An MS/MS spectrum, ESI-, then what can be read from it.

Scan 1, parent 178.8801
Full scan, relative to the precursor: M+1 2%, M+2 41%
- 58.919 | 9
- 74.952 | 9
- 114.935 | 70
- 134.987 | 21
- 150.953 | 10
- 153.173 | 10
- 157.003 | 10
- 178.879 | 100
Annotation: Reads as inorganic or metal-containing ion. Retention 276 s. Collision energy 35.

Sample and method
Organism: Homo sapiens
MS platform: Thermo Fusion Tribrid Orbitrap
Material: colon biopsy
Treatment: none (non-IBD control)
Clinical group: non-IBD control
Run details: factor: Control; sample source: Biopsy
Dataset: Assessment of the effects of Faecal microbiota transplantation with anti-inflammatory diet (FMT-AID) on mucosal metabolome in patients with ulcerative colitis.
